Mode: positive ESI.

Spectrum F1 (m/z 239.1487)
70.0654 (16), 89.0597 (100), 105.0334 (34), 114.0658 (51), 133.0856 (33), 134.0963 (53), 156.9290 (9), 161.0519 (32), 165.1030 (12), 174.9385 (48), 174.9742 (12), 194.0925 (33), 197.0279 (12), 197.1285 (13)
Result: Small ions: 134.0963 C9H12N+, 133.0856 C6H13O3+, 114.0658 C4H8N3O+, 89.0597 C4H9O2+, 70.0654 C4H8N+. Commonly read as 133.0856 (polyethylene glycol unit), 89.0597 (polyethylene glycol unit), 70.0654 (proline immonium), though other structures fit. It comes off at 413 s.

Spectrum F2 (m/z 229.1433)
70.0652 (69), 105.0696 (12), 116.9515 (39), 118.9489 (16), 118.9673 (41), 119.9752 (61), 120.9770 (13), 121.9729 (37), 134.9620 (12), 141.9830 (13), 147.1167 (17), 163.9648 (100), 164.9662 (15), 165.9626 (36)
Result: Small ions: 70.0652 C4H8N+. Commonly read as 70.0652 (proline immonium), though other structures fit. It comes off at 511 s.

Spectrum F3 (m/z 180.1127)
72.0762 (2), 105.0334 (100, C7H5O+ loss of C2H9N3), 110.1461 (2), 116.9718 (32), 135.0550 (3), 138.1024 (3), 139.0875 (3), 139.9875 (12), 140.1171 (2), 180.1134 (19, C9H14N3O+ precursor)
Result: C9H14N3O+; most likely C9H13N3O as [M+H]+. No structure assigned. It comes off at 602 s.

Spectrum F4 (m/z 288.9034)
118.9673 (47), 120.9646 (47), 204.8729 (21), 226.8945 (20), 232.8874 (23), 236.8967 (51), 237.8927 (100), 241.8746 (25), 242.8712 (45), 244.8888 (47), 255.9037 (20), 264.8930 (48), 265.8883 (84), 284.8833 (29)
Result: Reads as inorganic or metal-containing ion. It comes off at 713 s.

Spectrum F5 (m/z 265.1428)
84.0444 (7), 84.9598 (7), 91.0541 (7, C7H7+ loss of C8H14O4), 129.0659 (7), 130.0498 (37), 136.0756 (7), 144.9923 (9), 153.0545 (5, C8H9O3+ loss of C7H12O), 163.0026 (38), 167.0703 (7, C9H11O3+ loss of C6H10O), 181.0132 (5), 205.1951 (7), 223.1329 (100, C13H19O3+ loss of C2H2O), 224.1351 (6)
Result: Ion formula probably C15H21O4+. The call may need more than this one scan. It comes off at 355 s.

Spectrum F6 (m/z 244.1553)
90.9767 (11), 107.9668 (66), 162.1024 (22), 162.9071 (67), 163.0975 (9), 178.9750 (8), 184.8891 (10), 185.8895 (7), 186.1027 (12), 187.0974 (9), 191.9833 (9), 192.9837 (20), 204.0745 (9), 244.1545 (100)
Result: The ion is C13H18N5+. This ion alone may not settle the call. It comes off at 708 s.

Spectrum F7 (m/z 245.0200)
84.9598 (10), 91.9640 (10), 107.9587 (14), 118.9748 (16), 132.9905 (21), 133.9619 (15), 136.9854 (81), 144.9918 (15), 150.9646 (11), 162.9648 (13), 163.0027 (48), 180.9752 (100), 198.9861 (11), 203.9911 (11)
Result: Reads as inorganic or metal-containing ion. It comes off at 461 s.

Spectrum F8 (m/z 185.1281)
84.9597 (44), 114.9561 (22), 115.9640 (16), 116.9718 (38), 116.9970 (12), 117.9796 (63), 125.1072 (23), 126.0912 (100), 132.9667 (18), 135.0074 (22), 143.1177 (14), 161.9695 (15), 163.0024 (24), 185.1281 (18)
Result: C9H17N2O2+; most likely C9H16N2O2 as [M+H]+. No structure assigned. Much of the strong signal is not assigned to this ion. It comes off at 422 s.

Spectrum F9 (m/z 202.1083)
56.0127 (7), 141.0033 (6), 161.0820 (100, C8H9N4+ loss of C2H3N), 171.0118 (7), 188.8594 (6), 202.1070 (15, C10H12N5+ precursor)
Result: Ion formula probably C10H12N5+. It comes off at 649 s.

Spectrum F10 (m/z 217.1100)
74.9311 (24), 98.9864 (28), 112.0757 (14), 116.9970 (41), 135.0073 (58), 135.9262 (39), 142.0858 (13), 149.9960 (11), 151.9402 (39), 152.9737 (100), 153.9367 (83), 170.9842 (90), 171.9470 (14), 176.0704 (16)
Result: Small ions: 112.0757 C6H10NO+. It comes off at 415 s.

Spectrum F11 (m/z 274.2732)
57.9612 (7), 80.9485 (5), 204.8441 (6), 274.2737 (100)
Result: Ion formula probably C16H36NO2+. It comes off at 543 s.

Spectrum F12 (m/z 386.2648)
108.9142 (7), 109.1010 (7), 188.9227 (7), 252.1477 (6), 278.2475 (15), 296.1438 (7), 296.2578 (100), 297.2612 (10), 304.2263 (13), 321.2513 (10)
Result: Small ions: 109.1010 C8H13+. Candidate ion formulas, none certain: C19H36N3O5+ (score 0.26, explains 64%). It comes off at 333 s.

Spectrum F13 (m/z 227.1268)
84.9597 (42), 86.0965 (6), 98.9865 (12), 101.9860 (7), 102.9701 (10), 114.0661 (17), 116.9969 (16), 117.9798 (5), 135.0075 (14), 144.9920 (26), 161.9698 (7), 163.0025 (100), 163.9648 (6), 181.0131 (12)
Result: Small ions: 114.0661 C4H8N3O+, 86.0965 C5H12N+. It comes off at 393 s.

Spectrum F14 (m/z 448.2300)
69.0340 (2), 71.9137 (2), 81.0336 (3), 129.0540 (2), 133.0646 (100, C9H9O+), 133.1005 (2), 167.8540 (2), 221.0824 (2), 279.1216 (4), 297.1326 (23, C15H21O6+ loss of C9H13NO), 297.3454 (2), 391.4023 (2), 409.1349 (2), 431.2417 (10)
Result: C24H34NO7+; most likely C24H30O7 as [M+NH4]+. No structure assigned. It comes off at 314 s.

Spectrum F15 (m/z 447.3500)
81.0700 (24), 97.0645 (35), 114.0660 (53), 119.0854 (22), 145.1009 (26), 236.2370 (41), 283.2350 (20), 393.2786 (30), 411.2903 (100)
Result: Small ions: 145.1009 C11H13+, 119.0854 C9H11+, 114.0660 C4H8N3O+, 97.0645 C6H9O+, 81.0700 C6H9+. It comes off at 319 s.

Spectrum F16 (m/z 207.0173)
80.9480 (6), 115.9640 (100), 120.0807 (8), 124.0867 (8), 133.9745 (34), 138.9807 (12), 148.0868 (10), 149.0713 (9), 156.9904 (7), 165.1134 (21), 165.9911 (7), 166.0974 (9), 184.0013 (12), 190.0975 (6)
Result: Unknown. It comes off at 536 s.

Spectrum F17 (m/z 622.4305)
83.9972 (5), 84.0443 (14, C4H6NO+), 114.0662 (40), 126.0548 (100, C6H8NO2+), 134.9304 (5), 138.0555 (47, C7H8NO2+), 168.0651 (11, C8H10NO3+), 186.0759 (27, C8H12NO4+), 204.0867 (86, C8H14NO5+), 213.7664 (5), 374.1386 (7)
Result: C35H60NO8+; most likely C35H59NO8 as [M+H]+. No structure assigned. Likely class: Steroids and steroid derivatives. It comes off at 312 s.

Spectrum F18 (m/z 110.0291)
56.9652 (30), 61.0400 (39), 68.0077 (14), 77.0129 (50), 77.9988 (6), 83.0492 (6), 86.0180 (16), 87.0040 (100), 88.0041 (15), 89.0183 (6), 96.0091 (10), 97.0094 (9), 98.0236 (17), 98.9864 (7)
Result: Not annotated. It comes off at 745 s.

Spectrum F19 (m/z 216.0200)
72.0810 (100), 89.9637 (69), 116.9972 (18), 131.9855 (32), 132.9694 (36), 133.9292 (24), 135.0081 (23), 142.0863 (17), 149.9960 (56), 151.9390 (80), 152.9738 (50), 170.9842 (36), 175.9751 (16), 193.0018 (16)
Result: Reads as inorganic or metal-containing ion. It comes off at 348 s.

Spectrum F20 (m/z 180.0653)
56.0499 (4, C3H6N+ loss of C6H4O3), 59.0609 (5), 97.0760 (12), 105.0335 (100, C7H5O+ loss of C2H5NO2), 121.0760 (9), 135.0557 (4), 137.1071 (6), 138.0659 (4), 138.1022 (26), 139.0862 (7), 139.0975 (8), 162.1024 (11), 163.0862 (6), 164.0818 (4)
Result: Ion formula probably C9H10NO3+. The call may need more than this one scan. It comes off at 705 s.

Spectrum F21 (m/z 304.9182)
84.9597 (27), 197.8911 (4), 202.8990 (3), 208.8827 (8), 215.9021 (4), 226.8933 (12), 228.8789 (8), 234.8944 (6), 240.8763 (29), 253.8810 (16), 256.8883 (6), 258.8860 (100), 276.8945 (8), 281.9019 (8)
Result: Reads as inorganic or metal-containing ion. It comes off at 715 s.

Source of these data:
Source: Homo sapiens
Instrument: Q Exactive
Preparation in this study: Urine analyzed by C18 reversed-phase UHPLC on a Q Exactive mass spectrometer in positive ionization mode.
Clinical group: type 1 diabetes
Method: C18 RP-UHPLC positive mode, Q Exactive
Material: urine
Study: SEED Grants - - Urine
Tags: GNPS, Urine, SEED Grants, Metabolomics
